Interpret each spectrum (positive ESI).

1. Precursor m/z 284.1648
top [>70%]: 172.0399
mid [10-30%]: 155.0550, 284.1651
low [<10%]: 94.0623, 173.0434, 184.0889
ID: Tentative composition C13H27NNaO2S+. Confidence 0.57. Observed at 8.4 min.
Peak assignments: 172.0399: C5H11NNaO2S+ (loss of C8H16); 284.1651: C13H27NNaO2S+ (precursor)

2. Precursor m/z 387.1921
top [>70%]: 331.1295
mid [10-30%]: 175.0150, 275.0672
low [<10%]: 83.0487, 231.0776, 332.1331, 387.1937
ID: Tentative composition C21H27N2O5+. A better scan would help confirm this. Observed at 8.4 min.

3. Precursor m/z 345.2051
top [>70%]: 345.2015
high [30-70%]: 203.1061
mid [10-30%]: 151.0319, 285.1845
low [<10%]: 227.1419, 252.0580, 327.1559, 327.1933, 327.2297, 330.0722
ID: Losses from the precursor: H2O to 327.1933, C2H4O2 to 285.1845. Ranked ion formulas (unconfirmed): C21H29O4+ (54% of fragment height). Top candidate: [M+H]+ of C21H28O4. If C21H29O4+: main product ions: 285.1845 C19H25O2+, 227.1419 C16H19O+, 203.1061 C13H15O2+. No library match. Observed at 8.4 min.

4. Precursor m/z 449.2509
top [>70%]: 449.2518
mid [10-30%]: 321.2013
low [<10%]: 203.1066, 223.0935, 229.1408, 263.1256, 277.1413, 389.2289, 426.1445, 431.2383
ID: Tentative composition C23H38NaO7+. A better scan would help confirm this. Confidence 0.64. Observed at 8.5 min.
Peak assignments: 203.1066: C13H15O2+; 223.0935: C10H16NaO4+; 229.1408: C10H22NaO4+; 389.2289: C21H34NaO5+ (loss of C2H4O2); 431.2383: C23H36NaO6+ (loss of H2O); 449.2518: C23H38NaO7+ (precursor)

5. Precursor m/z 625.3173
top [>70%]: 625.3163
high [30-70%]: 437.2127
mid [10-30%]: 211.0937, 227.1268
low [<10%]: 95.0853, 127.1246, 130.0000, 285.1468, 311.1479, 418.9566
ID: Tentative composition C30H50NaO12+. Observed at 8.5 min.
Peak assignments: 95.0853: C7H11+; 211.0937: C9H16NaO4+; 227.1268: C12H19O4+; 285.1468: C18H21O3+; 311.1479: C16H23O6+; 437.2127: C21H34NaO8+ (loss of C9H16O4); 625.3163: C30H50NaO12+ (precursor)

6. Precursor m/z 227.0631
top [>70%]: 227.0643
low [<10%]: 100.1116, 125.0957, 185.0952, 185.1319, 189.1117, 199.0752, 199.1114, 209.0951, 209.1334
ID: No formula scored well. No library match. Observed at 8.6 min.

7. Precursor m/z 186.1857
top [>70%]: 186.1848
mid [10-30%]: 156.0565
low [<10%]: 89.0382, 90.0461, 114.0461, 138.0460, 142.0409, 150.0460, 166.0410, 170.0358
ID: No formula scored well. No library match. Observed at 8.6 min.

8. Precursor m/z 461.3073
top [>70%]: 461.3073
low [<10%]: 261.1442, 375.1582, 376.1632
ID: The ion is C22H46NaO8+. Another ion of the same compound would help confirm this. Observed at 8.6 min.

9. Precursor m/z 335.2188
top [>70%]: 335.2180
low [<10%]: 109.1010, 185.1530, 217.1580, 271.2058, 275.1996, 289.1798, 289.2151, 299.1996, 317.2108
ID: Ion C18H32NaO4+, likely [M+Na]+ of C18H32O4; structure open. A better scan would help confirm this. Confidence 0.92. Observed at 8.6 min.
Peak assignments: 109.1010: C8H13+; 185.1530: C11H21O2+ (loss of C7H11NaO2); 217.1580: C15H21O+ (loss of C3H11NaO3); 275.1996: C18H27O2+ (loss of H5NaO2); 335.2180: C18H32NaO4+ (precursor)

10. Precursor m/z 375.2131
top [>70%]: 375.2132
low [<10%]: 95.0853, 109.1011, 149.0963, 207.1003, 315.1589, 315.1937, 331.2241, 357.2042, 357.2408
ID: Ion C20H32NaO5+, likely [M+Na]+ of C20H32O5; structure open. Confidence 1.00. Observed at 8.7 min.
Peak assignments: 95.0853: C7H11+; 109.1011: C8H13+; 149.0963: C10H13O+; 207.1003: C12H15O3+ (loss of C8H17NaO2); 315.1937: C20H27O3+ (loss of H5NaO2); 331.2241: C19H32NaO3+ (loss of CO2); 375.2132: C20H32NaO5+ (precursor)
Possible structures for C20H32O5 [M+Na]+ (probability): Thromboxane A2, CCCCCC(O)C=CC1OC2CC(O2)C1CC=CCCCC(=O)O (17%); CC(C)C1C=C2C(O)CC3C(C)(C(=O)O)CCCC3(C)C2(O)C(O)C1 (4%); CCCCCCC1C(=O)OC2OC3(C)CCC4C(C)CCC1C24OO3 (4%); CC1C(=O)C(O)C2C(C)(C)CCCC2(C)C12CCC1(COC(O)C1)O2 (4%); Capillolide, C=C1C(=O)OC2(C)CCC1CC(O)C(C)(O)CCC=C(C)CCC2O (3%); not listed (68%)

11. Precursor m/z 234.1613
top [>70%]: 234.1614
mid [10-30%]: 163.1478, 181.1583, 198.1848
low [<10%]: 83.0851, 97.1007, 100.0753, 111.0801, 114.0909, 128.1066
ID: Tentative composition C12H25ClNO+. Confidence 0.79. Observed at 8.7 min.
Peak assignments: 83.0851: C6H11+ (loss of C6H14ClNO); 97.1007: C7H13+ (loss of C5H12ClNO); 100.0753: C5H10NO+ (loss of C7H15Cl); 111.0801: C7H11O+ (loss of C5H14ClN); 114.0909: C6H12NO+ (loss of C6H13Cl); 128.1066: C7H14NO+ (loss of C5H11Cl); 198.1848: C12H24NO+ (loss of HCl); 234.1614: C12H25ClNO+ (precursor)

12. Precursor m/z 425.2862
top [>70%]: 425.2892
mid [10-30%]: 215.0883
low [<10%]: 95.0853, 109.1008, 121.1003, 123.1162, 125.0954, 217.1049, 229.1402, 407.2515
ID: Fragments with one fitting formula: 109.1008 C8H13+. No formula scored well. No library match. Observed at 8.7 min.

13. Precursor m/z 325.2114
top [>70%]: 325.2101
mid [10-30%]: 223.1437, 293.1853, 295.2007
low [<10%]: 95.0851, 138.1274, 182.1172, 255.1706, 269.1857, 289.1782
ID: Ion C17H29N2O4+, likely [M+H]+ of C17H28N2O4; structure open. Confidence 0.80. Observed at 8.8 min.
Peak assignments: 95.0851: C7H11+; 138.1274: C9H16N+ (loss of C8H13NO4); 182.1172: C10H16NO2+ (loss of C7H13NO2); 223.1437: C12H19N2O2+ (loss of C5H10O2); 269.1857: C14H25N2O3+ (loss of C3H4O); 293.1853: C16H25N2O3+ (loss of CH4O); 295.2007: C16H27N2O3+ (loss of CH2O); 325.2101: C17H29N2O4+ (precursor)

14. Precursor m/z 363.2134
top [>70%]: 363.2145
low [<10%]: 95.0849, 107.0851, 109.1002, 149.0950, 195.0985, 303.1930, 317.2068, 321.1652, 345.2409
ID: Tentative composition C19H32NaO5+. Confidence 0.79. Observed at 8.8 min.
Peak assignments: 95.0849: C7H11+; 107.0851: C8H11+; 109.1002: C8H13+; 149.0950: C10H13O+; 195.0985: C9H16NaO3+ (loss of C10H16O2); 303.1930: C17H28NaO3+ (loss of C2H4O2); 317.2068: C18H30NaO3+ (loss of CH2O2); 321.1652: C16H26NaO5+ (loss of C3H6); 363.2145: C19H32NaO5+ (precursor)

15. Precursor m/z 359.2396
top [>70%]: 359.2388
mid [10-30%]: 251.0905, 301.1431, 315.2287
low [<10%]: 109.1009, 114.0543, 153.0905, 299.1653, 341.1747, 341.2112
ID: The ion is C17H36NaO6+. Another ion of the same compound would help confirm this. Observed at 8.9 min.

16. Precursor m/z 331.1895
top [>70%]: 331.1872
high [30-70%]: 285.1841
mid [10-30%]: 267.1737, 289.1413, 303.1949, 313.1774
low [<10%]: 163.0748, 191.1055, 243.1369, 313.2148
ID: Losses from the precursor: CO to 303.1949, C3H6 to 289.1413, CH2O2 to 285.1841, CH2O2 + H2O to 267.1737. No formula scored well. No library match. Observed at 9.0 min.

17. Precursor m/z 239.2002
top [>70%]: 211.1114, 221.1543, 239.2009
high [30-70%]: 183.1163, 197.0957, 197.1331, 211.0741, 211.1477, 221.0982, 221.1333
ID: Tentative composition C15H27O2+. Observed at 9.0 min.

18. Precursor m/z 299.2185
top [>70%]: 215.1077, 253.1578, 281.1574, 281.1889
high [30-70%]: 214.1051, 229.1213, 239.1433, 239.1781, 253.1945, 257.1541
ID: No formula scored well. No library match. Observed at 9.0 min.

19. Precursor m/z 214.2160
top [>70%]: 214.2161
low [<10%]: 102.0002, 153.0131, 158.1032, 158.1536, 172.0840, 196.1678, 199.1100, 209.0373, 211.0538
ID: Tentative composition C13H28NO+. Observed at 9.0 min.

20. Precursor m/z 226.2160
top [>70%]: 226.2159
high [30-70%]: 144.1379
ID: Ion C14H28NO+, likely [M+H]+ of C14H27NO; structure open. Confidence 0.87. Observed at 9.1 min.
Peak assignments: 144.1379: C8H18NO+ (loss of C6H10); 226.2159: C14H28NO+ (precursor)

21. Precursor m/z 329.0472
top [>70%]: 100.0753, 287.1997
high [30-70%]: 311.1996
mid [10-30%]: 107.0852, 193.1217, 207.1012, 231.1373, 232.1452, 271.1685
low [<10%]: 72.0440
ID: Fragments with one fitting formula: 107.0852 C8H11+, 100.0753 C5H10NO+, 72.0440 C3H6NO+. No formula scored well. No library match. Observed at 9.1 min.

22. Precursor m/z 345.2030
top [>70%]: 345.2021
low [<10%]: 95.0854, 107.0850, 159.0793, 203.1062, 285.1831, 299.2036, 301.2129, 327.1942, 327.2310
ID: Tentative composition C19H30NaO4+. Confidence 0.59. Observed at 9.2 min.
Peak assignments: 95.0854: C7H11+; 107.0850: C8H11+; 159.0793: C11H11O+ (loss of C8H19NaO3); 203.1062: C13H15O2+ (loss of C6H15NaO2); 285.1831: C19H25O2+ (loss of H5NaO2); 301.2129: C18H30NaO2+ (loss of CO2); 345.2021: C19H30NaO4+ (precursor)

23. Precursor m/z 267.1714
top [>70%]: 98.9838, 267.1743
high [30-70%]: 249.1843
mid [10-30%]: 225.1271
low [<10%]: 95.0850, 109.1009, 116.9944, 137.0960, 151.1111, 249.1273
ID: Fragments with one fitting formula: 151.1111 C10H15O+, 137.0960 C9H13O+, 109.1009 C8H13+, 95.0850 C7H11+. No formula scored well. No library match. Observed at 9.2 min.

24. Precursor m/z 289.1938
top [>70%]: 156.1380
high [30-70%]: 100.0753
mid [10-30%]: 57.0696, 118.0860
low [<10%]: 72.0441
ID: Ranked ion formulas (unconfirmed): C14H29N2O2S+ (88% of fragment height). Top candidate: [M+H]+ of C14H28N2O2S. If C14H29N2O2S+: peaks explained: 156.1380 C9H18NO+, 118.0860 C5H12NO2+, 100.0753 C5H10NO+, 57.0696 C4H9+. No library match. Observed at 9.3 min.

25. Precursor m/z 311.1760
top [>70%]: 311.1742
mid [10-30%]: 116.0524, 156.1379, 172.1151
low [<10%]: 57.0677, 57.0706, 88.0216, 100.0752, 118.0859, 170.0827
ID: Fragments with one fitting formula: 156.1379 C9H18NO+, 118.0859 C5H12NO2+, 100.0752 C5H10NO+. No formula scored well. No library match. Observed at 9.3 min.

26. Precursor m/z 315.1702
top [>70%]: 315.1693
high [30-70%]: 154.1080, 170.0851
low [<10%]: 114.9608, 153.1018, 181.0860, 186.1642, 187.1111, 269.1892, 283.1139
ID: Fragments with one fitting formula: 154.1080 C6H12N5+, 153.1018 C8H13N2O+. No formula scored well. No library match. Observed at 9.3 min.

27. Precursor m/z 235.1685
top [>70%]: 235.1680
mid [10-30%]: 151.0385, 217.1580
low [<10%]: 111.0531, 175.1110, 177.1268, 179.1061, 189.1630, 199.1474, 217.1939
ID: Ion C15H23O2+, likely [M+H]+ of C15H22O2; structure open. Confidence 0.75. Observed at 9.4 min.
Peak assignments: 175.1110: C12H15O+ (loss of C3H8O); 177.1268: C12H17O+ (loss of C3H6O); 179.1061: C11H15O2+ (loss of C4H8); 189.1630: C14H21+ (loss of CH2O2); 199.1474: C15H19+ (loss of 2 H2O); 217.1580: C15H21O+ (loss of H2O); 235.1680: C15H23O2+ (precursor)
Possible structures for C15H22O2 [M+H]+ (probability): Valerenic acid, CC(=CC1CCC(C)C2CCC(C)=C12)C(=O)O (49%); CC1CCC2C(C(=O)O)=CC3CC(C)(C)CC132 (4%); not listed (47%)

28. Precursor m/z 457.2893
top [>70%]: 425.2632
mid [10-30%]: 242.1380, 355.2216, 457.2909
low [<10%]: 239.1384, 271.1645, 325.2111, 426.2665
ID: Tentative composition C23H41N2O7+. Confidence 0.64. Observed at 9.5 min.
Peak assignments: 239.1384: C12H19N2O3+; 242.1380: C12H20NO4+; 271.1645: C13H23N2O4+ (loss of C10H18O3); 325.2111: C17H29N2O4+ (loss of C6H12O3); 355.2216: C18H31N2O5+ (loss of C5H10O2); 425.2632: C22H37N2O6+ (loss of CH4O); 457.2909: C23H41N2O7+ (precursor)

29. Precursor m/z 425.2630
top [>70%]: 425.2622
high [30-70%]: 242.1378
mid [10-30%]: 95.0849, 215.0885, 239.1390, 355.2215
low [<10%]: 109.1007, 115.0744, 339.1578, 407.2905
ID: Fragments with one fitting formula: 109.1007 C8H13+, 95.0849 C7H11+. No formula scored well. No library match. Observed at 9.5 min.

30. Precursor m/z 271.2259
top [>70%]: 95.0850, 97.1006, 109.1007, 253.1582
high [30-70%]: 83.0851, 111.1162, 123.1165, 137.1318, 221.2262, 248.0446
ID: Tentative composition C16H31O3+. Confidence 0.83. Observed at 9.5 min.
Peak assignments: 83.0851: C6H11+ (loss of C10H20O3); 95.0850: C7H11+ (loss of C9H20O3); 97.1006: C7H13+ (loss of C9H18O3); 109.1007: C8H13+ (loss of C8H18O3); 111.1162: C8H15+ (loss of C8H16O3); 123.1165: C9H15+ (loss of C7H16O3); 137.1318: C10H17+ (loss of C6H14O3)

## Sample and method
Source given for the study: environmental samples
Mass spectrometer: LTQ Orbitrap Elite
Material: sea spray aerosol on filter
Project: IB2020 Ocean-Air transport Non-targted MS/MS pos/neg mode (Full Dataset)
